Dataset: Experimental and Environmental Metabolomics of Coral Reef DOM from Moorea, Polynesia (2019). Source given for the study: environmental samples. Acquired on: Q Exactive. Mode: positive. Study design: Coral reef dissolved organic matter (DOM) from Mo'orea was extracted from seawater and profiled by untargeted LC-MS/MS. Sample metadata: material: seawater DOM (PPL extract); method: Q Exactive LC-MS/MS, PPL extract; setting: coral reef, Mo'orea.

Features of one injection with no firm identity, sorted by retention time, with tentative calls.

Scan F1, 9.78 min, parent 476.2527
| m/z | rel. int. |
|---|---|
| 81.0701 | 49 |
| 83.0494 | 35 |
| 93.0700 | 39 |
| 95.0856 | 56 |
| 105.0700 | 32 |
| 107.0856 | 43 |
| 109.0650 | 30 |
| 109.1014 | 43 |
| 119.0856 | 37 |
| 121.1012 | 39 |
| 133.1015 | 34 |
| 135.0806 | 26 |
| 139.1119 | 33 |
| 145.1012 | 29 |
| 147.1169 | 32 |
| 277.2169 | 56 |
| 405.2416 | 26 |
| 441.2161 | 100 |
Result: Mass differences fit H2O + NH3 to 441.2161. Low-mass fragments fit 147.1169 C11H15+, 145.1012 C11H13+, 139.1119 C9H15O+, 135.0806 C9H11O+, 133.1015 C10H13+, 121.1012 C9H13+, 119.0856 C9H11+, 109.1014 C8H13+, 109.0650 C7H9O+, 107.0856 C8H11+, 105.0700 C8H9+, 95.0856 C7H11+, 93.0700 C7H9+, 83.0494 C5H7O+, 81.0701 C6H9+.

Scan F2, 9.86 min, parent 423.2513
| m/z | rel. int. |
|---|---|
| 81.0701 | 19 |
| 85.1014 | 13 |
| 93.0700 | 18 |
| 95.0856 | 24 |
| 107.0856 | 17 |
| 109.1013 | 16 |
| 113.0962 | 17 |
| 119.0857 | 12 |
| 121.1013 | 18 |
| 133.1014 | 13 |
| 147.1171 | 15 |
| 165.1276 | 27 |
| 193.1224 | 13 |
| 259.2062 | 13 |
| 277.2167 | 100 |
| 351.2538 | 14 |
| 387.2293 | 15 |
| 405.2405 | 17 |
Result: Mass differences fit H2O to 405.2405, 2 H2O to 387.2293. Tentative formulas, best first: C20H40O7P+ (96% of fragment height); C25H36NaO4+ (100% of fragment height). The first would be C20H39O7P as [M+H]+. Assuming C20H40O7P+: main product ions: 405.2405 C20H38O6P+, 387.2293 C20H36O5P+, 277.2167 C18H29O2+, 259.2062 C18H27O+, 193.1224 C12H17O2+, 165.1276 C11H17O+, 147.1171 C11H15+, 133.1014 C10H13+, 121.1013 C9H13+, 119.0857 C9H11+, 113.0962 C7H13O+, 109.1013 C8H13+, 107.0856 C8H11+, 95.0856 C7H11+, 93.0700 C7H9+, 85.1014 C6H13+, 81.0701 C6H9+.

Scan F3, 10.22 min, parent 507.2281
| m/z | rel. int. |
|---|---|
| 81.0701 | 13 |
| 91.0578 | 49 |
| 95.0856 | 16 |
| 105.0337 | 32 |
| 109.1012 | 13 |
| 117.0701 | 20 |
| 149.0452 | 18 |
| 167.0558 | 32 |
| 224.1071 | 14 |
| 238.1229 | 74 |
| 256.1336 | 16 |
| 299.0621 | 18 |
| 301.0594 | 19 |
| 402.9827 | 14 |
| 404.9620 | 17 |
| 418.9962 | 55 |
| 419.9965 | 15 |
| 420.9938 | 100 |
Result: Composition C32H31N2O4+; not identified further. This scan alone may not settle the call. Some main peaks are unassigned, so the spectrum may be mixed.

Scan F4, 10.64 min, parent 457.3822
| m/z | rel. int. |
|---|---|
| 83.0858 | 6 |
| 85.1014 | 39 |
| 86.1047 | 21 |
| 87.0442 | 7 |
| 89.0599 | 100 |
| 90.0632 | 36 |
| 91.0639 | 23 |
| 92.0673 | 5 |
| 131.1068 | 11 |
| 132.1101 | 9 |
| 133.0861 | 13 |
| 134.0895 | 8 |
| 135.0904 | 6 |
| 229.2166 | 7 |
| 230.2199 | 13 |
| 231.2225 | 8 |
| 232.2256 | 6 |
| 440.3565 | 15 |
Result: Mass differences fit NH3 to 440.3565. Low-mass fragments fit 133.0861 C6H13O3+, 131.1068 C7H15O2+, 89.0599 C4H9O2+, 87.0442 C4H7O2+, 85.1014 C6H13+, 83.0858 C6H11+.

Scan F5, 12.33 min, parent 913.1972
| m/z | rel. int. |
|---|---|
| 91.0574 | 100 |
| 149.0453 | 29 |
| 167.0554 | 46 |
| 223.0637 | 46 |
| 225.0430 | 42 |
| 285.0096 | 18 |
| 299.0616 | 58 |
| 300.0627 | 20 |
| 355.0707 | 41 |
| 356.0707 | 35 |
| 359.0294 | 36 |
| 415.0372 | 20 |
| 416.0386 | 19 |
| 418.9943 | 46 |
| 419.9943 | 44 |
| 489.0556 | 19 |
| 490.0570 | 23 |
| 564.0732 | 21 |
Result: Reads as siloxane background ion.

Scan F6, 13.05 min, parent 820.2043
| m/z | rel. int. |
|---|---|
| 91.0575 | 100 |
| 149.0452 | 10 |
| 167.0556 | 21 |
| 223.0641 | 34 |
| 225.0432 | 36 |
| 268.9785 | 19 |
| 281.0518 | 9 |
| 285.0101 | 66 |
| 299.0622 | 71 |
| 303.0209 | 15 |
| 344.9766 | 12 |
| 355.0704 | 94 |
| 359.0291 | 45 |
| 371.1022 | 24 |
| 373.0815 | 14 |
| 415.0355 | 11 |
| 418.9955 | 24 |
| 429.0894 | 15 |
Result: Reads as siloxane background ion.
